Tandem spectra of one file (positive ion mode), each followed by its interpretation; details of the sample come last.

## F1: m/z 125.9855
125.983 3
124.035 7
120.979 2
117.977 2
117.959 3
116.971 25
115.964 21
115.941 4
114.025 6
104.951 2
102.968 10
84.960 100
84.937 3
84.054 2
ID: Likely inorganic or metal-containing ion. RT 886 s.

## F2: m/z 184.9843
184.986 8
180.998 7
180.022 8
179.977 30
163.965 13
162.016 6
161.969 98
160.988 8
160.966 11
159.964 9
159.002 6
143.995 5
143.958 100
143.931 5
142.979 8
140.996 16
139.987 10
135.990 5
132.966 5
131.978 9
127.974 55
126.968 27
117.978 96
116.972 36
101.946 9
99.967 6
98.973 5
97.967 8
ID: Likely inorganic or metal-containing ion. RT 885 s.

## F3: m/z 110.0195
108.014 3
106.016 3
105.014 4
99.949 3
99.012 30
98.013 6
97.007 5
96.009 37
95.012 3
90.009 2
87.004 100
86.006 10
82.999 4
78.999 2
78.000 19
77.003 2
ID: Likely magnesium adduct ion: MgC2H7O2Na+. RT 889 s.

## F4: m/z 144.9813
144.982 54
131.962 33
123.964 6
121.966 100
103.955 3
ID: Likely inorganic or metal-containing ion. RT 878 s.

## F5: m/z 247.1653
247.165 32 precursor
206.135 5
189.107 5
188.149 2
166.115 2
165.114 4
148.088 10
125.089 5
124.087 100 C6H10N3+
ID: The ion is C12H19N6+. A better scan would help confirm this. RT 878 s.

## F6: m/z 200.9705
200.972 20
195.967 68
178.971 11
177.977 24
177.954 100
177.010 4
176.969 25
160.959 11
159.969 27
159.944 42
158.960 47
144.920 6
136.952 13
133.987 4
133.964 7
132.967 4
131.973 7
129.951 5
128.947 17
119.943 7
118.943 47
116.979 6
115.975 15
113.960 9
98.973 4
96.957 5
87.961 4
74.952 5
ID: Likely inorganic or metal-containing ion. RT 891 s.

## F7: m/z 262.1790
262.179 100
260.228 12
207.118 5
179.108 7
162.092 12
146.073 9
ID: Tentative composition C16H24NO2+. A better scan would help confirm this. RT 873 s.

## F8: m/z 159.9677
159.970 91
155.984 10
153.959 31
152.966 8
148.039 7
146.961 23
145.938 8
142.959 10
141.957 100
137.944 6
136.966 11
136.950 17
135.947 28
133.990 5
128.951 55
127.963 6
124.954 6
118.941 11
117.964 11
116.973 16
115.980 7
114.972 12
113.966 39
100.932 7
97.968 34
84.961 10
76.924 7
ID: Likely inorganic or metal-containing ion. RT 886 s.

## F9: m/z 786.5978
786.594 35 precursor
784.570 9
784.517 3
783.646 2
783.572 17
782.559 16
725.498 4
724.495 5
680.484 2
618.514 9 C35H73NO5P+
618.334 3
617.498 3
600.492 4
599.501 6
523.368 2
460.391 2
415.223 3
356.189 3
293.837 2
213.112 2
185.079 3
184.072 100 C5H15NO4P+
146.983 5 C4H4O4P+
124.086 2
104.106 5 C5H14NO+
87.100 2
86.095 2
81.067 3
ID: The ion is C44H85NO8P+. Likely class: Glycerophospholipids. A better scan would help confirm this. RT 866 s.

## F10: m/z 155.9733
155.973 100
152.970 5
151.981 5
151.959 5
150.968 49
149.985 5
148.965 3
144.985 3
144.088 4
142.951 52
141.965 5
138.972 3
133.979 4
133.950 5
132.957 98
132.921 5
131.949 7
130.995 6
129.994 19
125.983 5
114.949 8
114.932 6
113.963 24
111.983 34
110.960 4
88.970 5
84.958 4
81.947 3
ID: Likely inorganic or metal-containing ion. RT 892 s.

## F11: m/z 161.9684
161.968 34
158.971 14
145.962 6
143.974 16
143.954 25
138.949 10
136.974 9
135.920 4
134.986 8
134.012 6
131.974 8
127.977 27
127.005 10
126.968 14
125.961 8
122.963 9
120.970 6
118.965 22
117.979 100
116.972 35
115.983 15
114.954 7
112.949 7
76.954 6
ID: Likely inorganic or metal-containing ion. A better scan would help confirm this. RT 883 s.

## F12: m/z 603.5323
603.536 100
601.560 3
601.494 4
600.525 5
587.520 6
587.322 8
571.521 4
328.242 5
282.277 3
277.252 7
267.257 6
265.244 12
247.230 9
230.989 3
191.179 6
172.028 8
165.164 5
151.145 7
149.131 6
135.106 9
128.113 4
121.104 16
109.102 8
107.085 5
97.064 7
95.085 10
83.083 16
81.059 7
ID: Tentative composition C39H71O4+. RT 869 s.

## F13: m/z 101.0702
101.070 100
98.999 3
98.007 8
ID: The ion is C4H9N2O+. A better scan would help confirm this. RT 880 s.

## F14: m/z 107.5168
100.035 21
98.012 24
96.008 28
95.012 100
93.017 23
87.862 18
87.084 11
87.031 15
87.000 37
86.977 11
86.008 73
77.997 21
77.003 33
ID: Not annotated. RT 892 s.

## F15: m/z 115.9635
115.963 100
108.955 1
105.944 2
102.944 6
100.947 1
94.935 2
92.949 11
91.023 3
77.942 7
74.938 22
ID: Likely inorganic or metal-containing ion. RT 883 s.

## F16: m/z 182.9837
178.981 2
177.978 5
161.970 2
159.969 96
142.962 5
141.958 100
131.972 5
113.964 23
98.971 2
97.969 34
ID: Likely inorganic or metal-containing ion. RT 889 s.

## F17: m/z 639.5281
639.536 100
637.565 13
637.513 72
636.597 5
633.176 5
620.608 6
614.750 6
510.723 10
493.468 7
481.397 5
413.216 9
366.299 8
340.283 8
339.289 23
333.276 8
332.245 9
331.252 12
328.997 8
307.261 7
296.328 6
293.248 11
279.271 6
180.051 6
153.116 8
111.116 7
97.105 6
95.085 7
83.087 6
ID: Precursor loses C6H10O4 to 493.468. Small ions: 111.116 C8H15+. RT 868 s.

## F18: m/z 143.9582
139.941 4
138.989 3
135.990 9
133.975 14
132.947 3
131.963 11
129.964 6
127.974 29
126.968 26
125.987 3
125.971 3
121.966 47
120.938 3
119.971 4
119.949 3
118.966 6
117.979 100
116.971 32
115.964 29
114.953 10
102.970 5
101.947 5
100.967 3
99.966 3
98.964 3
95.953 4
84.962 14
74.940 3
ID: Likely inorganic or metal-containing ion. RT 883 s.

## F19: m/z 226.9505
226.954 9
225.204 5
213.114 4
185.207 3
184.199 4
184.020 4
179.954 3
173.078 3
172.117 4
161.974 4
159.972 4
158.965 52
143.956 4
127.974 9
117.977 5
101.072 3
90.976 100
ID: Likely salt cluster ion: C3HO4F3Na3+. RT 879 s.

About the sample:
Organism: Mus musculus
Acquired on: maXis
Preparation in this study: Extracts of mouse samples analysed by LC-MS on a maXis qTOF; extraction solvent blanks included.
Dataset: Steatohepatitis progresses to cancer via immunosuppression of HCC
